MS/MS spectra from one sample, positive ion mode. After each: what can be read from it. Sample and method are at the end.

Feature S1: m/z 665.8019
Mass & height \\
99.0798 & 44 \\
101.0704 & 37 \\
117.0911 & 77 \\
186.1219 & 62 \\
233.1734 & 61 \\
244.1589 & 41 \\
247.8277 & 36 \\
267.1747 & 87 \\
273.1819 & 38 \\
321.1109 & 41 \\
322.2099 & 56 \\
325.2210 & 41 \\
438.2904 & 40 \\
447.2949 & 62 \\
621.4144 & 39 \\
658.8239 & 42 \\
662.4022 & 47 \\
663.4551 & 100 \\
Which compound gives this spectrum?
Reads as inorganic or metal-containing ion. A better scan would help confirm this. Confidence 0.78. RT = 9.9 min

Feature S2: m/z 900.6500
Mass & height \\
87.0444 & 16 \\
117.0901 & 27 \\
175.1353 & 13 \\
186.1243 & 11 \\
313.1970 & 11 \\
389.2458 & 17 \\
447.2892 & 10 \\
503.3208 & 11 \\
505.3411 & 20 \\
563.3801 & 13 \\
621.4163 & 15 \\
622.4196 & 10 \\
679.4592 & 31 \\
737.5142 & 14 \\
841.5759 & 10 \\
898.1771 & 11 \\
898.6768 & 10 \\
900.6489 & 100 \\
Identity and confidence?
Mass differences fit C3H9N to 841.5759. By mass alone: 87.0444 C4H7O2+. RT = 9.3 min

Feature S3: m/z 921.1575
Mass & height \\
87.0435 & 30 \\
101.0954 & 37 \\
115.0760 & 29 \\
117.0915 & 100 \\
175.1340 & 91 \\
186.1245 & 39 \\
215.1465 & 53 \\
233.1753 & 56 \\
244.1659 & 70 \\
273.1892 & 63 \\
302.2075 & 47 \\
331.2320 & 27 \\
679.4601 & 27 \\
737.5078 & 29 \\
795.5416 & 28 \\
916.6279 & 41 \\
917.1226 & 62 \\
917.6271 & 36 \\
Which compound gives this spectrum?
By mass alone: 117.0915 C6H13O2+, 115.0760 C6H11O2+, 87.0435 C4H7O2+. RT = 9.5 min

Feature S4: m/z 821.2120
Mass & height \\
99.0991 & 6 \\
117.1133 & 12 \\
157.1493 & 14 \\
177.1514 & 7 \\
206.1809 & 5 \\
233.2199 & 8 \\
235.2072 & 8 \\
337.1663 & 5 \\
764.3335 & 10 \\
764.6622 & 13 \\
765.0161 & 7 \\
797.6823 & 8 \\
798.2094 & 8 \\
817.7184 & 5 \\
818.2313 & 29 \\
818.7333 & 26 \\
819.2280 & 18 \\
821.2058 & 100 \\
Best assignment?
By mass alone: 117.1133 C4H13N4+. RT = 9.6 min

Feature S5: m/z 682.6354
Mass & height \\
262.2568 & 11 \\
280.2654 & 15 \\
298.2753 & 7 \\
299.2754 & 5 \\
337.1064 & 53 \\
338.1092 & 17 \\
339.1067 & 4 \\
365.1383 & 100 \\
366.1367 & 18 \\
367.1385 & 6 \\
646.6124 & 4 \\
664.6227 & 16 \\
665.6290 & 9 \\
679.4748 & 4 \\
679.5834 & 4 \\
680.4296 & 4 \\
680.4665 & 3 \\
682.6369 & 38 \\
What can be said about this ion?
Composition C42H84NO5+; not identified further. RT = 9.7 min

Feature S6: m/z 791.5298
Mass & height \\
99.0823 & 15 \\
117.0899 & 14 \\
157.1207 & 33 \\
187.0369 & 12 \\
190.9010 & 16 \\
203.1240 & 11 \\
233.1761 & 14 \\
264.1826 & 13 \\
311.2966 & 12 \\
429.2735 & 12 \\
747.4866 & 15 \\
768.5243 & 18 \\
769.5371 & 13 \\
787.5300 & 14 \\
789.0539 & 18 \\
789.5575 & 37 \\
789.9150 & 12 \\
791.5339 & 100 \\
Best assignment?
Not annotated. RT = 9.4 min

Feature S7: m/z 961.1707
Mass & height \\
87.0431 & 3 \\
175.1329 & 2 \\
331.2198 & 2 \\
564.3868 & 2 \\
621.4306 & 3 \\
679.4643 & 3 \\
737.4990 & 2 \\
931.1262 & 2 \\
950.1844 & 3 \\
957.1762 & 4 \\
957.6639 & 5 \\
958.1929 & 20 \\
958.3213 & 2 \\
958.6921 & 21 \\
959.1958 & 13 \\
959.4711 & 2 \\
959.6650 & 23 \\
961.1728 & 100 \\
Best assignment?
By mass alone: 87.0431 C4H7O2+. RT = 9.7 min

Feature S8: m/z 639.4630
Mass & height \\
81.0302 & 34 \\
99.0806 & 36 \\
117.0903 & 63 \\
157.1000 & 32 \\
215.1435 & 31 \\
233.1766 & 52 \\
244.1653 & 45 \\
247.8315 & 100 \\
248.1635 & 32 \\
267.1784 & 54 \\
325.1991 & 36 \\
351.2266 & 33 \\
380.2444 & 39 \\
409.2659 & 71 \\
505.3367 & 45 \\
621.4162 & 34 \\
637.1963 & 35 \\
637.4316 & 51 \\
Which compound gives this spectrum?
By mass alone: 157.1000 C12H13+, 99.0806 C6H11O+. RT = 9.8 min

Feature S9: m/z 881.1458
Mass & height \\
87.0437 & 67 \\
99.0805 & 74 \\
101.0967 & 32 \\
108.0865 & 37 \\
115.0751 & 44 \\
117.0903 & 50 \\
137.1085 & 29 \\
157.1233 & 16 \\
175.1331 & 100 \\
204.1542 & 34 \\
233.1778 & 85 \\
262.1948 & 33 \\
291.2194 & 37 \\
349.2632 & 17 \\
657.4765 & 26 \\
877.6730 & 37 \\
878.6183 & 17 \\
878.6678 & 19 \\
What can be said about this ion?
By mass alone: 101.0967 C6H13O+, 99.0805 C6H11O+, 87.0437 C4H7O2+. RT = 9.3 min

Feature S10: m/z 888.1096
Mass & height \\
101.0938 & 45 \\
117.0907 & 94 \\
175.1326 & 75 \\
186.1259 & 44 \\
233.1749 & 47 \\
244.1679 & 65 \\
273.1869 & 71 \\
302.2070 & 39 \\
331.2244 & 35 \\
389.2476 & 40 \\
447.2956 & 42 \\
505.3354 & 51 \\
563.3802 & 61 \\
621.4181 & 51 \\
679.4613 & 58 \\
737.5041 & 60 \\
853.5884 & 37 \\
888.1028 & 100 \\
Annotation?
Unassigned. RT = 9.4 min

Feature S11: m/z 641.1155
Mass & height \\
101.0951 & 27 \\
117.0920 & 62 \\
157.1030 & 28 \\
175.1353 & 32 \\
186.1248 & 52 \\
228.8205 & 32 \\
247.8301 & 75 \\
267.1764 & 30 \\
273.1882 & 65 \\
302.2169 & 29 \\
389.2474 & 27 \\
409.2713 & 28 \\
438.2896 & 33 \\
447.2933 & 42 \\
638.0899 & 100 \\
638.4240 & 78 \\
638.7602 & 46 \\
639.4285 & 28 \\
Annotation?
Tentative composition C30H25O16+. A better scan would help confirm this. Much of the strong signal is not assigned to this ion. RT = 9.7 min

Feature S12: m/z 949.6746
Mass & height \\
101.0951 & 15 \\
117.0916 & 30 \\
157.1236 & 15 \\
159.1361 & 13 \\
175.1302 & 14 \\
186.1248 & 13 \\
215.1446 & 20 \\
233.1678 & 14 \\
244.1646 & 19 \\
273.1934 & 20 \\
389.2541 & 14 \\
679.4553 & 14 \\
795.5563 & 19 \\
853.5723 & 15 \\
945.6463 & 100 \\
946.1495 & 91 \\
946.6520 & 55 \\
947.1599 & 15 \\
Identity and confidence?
By mass alone: 117.0916 C6H13O2+. RT = 9.7 min

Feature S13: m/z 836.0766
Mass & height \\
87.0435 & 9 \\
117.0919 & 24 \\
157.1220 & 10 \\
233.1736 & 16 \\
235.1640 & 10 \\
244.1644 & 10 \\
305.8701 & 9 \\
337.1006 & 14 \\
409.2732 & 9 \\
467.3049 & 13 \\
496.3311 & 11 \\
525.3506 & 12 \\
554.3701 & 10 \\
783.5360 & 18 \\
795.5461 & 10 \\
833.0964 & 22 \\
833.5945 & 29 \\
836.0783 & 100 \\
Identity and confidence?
By mass alone: 87.0435 C4H7O2+. RT = 9.6 min

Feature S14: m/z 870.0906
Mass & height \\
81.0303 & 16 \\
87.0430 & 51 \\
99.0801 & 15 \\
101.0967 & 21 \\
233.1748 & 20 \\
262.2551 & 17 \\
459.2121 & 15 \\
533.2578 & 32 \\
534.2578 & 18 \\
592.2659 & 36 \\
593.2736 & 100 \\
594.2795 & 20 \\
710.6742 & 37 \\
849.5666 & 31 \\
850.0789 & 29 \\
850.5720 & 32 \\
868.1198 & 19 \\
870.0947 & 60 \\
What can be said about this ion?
By mass alone: 101.0967 C6H13O+, 87.0430 C4H7O2+. RT = 9.4 min

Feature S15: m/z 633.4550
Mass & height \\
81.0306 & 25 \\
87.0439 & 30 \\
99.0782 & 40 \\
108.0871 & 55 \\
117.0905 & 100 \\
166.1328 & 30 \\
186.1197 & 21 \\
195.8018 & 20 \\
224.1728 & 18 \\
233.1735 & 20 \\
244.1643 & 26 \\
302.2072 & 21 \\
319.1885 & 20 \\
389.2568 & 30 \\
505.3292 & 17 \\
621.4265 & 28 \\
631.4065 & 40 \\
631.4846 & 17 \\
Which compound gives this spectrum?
By mass alone: 166.1328 C9H16N3+, 87.0439 C4H7O2+. RT = 9.8 min

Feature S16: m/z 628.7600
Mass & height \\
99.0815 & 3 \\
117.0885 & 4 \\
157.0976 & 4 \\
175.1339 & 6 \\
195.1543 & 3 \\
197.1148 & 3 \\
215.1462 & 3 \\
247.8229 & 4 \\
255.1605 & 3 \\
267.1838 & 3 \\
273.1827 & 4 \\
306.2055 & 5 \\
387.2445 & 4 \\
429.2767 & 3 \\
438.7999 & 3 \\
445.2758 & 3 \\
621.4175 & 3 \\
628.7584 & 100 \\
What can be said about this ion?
Reads as inorganic or metal-containing ion. A better scan would help confirm this. Confidence 0.71. RT = 9.5 min

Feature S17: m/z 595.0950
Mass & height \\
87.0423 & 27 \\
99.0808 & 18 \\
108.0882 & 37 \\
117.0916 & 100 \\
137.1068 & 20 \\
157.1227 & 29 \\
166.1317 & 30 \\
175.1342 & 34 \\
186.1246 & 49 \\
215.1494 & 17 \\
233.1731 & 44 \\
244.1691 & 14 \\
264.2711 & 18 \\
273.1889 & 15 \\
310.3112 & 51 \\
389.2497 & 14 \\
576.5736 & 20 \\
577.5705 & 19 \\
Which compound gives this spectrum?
By mass alone: 157.1227 C9H17O2+, 137.1068 C8H13N2+, 117.0916 C6H13O2+, 99.0808 C6H11O+. RT = 9.3 min

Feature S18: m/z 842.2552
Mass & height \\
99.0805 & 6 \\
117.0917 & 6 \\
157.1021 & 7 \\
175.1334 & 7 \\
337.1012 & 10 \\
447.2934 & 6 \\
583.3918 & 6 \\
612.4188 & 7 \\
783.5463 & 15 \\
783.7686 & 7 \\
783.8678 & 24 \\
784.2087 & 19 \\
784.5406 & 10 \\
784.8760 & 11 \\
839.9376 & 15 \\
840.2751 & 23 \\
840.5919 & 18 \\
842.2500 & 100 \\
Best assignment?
By mass alone: 117.0917 C6H13O2+, 99.0805 C6H11O+. RT = 9.8 min

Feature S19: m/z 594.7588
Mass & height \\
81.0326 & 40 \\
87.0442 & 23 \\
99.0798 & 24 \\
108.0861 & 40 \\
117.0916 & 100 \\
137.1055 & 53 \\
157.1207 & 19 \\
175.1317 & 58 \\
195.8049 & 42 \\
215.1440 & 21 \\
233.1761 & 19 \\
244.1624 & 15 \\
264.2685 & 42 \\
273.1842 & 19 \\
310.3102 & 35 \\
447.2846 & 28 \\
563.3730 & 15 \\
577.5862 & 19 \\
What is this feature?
By mass alone: 117.0916 C6H13O2+, 87.0442 C4H7O2+. RT = 9.4 min

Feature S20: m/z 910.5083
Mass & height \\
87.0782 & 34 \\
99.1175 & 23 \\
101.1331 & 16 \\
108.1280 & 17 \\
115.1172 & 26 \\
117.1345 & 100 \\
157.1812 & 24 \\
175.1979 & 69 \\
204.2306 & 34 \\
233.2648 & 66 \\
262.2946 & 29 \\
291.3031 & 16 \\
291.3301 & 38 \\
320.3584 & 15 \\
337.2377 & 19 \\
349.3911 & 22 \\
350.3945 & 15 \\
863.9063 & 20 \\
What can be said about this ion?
By mass alone: 101.1331 C7H17+, 99.1175 C7H15+. RT = 9.5 min

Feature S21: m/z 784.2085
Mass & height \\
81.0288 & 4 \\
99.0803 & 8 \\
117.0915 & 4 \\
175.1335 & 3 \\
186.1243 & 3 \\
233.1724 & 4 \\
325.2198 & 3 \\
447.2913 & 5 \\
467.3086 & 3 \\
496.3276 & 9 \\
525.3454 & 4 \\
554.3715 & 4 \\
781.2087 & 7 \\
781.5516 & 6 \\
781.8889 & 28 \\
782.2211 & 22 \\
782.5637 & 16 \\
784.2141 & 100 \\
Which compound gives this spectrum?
By mass alone: 117.0915 C6H13O2+. RT = 9.8 min

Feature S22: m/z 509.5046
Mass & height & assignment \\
133.0842 & 7 &  \\
142.9404 & 15 &  \\
162.0161 & 6 &  \\
226.2154 & 14 & C14H28NO+ \\
253.2642 & 7 & C16H33N2+ \\
254.2485 & 65 & C16H32NO+ \\
255.2519 & 10 &  \\
271.2735 & 23 & C16H35N2O+ \\
272.2844 & 7 &  \\
281.2961 & 20 & C18H37N2+ \\
282.2801 & 84 & C18H36NO+ \\
283.2817 & 9 &  \\
299.3065 & 30 & C18H39N2O+ \\
430.9757 & 6 &  \\
506.5224 & 11 &  \\
507.3245 & 6 &  \\
507.5545 & 7 &  \\
509.5049 & 100 & C32H65N2O2+ (precursor) \\
Best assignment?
Likely N-[2-(tetradecanoylamino)ethyl]hexadecanamide, CCCCCCCCCCCCCCCC(=O)NCCNC(=O)CCCCCCCCCCCCC or a close isomer (C32H64N2O2, [M+H]+). Confidence 0.73. RT = 9.7 min.
Structure candidates for C32H64N2O2 [M+H]+, most likely first: N-[2-(tetradecanoylamino)ethyl]hexadecanamide, CCCCCCCCCCCCCCCC(=O)NCCNC(=O)CCCCCCCCCCCCC, p=0.73; none of these, p=0.27

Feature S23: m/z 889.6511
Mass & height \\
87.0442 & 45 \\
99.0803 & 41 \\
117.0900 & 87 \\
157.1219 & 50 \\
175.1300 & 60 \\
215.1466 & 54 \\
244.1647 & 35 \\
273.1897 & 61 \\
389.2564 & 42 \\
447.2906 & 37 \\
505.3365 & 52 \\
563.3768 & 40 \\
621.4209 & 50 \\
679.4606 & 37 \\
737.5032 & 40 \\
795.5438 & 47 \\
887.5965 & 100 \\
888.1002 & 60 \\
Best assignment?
By mass alone: 87.0442 C4H7O2+. RT = 9.4 min

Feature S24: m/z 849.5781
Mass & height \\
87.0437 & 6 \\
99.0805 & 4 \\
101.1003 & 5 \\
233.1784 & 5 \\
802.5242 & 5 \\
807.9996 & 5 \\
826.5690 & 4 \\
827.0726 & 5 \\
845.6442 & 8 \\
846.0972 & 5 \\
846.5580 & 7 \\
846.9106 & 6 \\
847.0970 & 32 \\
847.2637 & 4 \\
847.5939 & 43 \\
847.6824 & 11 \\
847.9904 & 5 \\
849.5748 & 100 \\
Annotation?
By mass alone: 99.0805 C6H11O+, 87.0437 C4H7O2+. RT = 9.8 min

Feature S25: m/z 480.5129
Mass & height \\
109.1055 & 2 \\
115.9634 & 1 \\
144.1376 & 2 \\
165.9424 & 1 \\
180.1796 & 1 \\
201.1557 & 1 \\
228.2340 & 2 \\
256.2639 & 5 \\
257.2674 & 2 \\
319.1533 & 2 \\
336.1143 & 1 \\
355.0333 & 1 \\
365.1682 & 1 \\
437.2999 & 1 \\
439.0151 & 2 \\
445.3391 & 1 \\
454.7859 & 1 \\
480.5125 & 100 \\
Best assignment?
Tentative composition C32H66NO+. RT = 9.4 min

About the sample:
Source: Homo sapiens
Instrument: maXis
Study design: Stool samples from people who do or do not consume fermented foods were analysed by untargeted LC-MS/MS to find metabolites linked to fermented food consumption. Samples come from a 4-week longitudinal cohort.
Material: feces
Project: Danone fermentation study
Keywords: fecal, fermentation, fermented foods
